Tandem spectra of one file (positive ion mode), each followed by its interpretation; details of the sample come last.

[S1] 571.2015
569.3122  43
369.2253  9
365.1354  13
344.1062  9
343.1015  33 <C15H19O9+>
337.1028  12
333.1674  8
325.0916  13 <C15H17O8+>
321.1234  11
237.1116  28 <C13H17O4+>
221.1102  7
220.1051  18
219.1022  64 <C13H15O3+>
211.0982  8
199.0585  12
189.0913  9 <C12H13O2+>
182.0508  24
181.0489  100 <C9H9O4+>
174.0976  7
169.0594  9
167.0693  13 <C9H11O3+>
163.0766  8
Interpretation: Ion C26H35O14+, likely [M+H]+ of C26H34O14; structure open. This scan alone may not settle the call. It comes off at 164 s.

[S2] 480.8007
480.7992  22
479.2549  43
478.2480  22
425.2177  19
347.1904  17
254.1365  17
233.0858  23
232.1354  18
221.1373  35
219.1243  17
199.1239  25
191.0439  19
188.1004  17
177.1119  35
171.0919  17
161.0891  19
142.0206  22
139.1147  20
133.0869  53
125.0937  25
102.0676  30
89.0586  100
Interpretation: Fragments with one fitting formula: 133.0869 C6H13O3+. Commonly read as 133.0869 (polyethylene glycol unit), though other structures fit. It comes off at 209 s.

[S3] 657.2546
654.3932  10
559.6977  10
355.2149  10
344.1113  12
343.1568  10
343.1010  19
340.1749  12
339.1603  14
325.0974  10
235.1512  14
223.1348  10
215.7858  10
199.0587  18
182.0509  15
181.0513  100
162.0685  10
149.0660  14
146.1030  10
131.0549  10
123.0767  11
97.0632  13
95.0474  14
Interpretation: Unknown. It comes off at 229 s.

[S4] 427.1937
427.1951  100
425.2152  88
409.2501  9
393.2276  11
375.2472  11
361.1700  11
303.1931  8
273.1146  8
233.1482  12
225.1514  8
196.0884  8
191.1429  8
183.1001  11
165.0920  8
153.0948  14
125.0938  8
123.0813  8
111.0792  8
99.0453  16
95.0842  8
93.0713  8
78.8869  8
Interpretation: Best ion formula, uncertain: C19H32NaO9+. This ion alone may not settle the call. It comes off at 239 s.

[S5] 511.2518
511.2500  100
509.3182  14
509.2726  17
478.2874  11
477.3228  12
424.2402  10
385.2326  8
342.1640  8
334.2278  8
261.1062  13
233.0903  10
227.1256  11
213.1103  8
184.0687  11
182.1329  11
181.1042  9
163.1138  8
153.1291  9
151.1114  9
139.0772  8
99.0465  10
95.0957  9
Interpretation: Best ion formula, uncertain: C24H40NaO10+. This ion alone may not settle the call. It comes off at 272 s.

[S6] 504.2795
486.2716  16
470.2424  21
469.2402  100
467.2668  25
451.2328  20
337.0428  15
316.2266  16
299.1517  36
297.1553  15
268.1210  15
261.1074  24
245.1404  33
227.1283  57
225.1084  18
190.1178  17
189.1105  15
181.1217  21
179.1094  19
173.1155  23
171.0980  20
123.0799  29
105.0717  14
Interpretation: Neutral losses: H2O + NH3 to 469.2402. It comes off at 279 s.

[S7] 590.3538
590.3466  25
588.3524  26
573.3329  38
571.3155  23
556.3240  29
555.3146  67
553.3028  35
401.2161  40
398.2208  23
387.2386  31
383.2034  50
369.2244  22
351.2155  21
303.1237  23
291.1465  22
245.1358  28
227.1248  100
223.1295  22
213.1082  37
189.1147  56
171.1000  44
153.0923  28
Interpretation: Best ion formula, uncertain: C29H52NO11+. This scan alone may not settle the call. It comes off at 307 s.

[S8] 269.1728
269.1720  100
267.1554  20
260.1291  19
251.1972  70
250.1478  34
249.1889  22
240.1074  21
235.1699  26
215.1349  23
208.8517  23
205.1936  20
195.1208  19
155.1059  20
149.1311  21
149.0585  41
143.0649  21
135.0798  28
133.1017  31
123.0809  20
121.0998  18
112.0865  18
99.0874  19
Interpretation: Best ion formula, uncertain: C13H26NaO4+. This ion alone may not settle the call. Much of the strong signal is not assigned to this ion. It comes off at 308 s.

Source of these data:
Species: Homo sapiens
Instrument: maXis
Preparation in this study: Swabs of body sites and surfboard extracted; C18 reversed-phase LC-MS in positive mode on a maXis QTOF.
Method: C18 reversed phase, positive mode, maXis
Material: skin swab: Head
Dataset: Surferbiome Ireland
Tags: surfer, american gut
Accession: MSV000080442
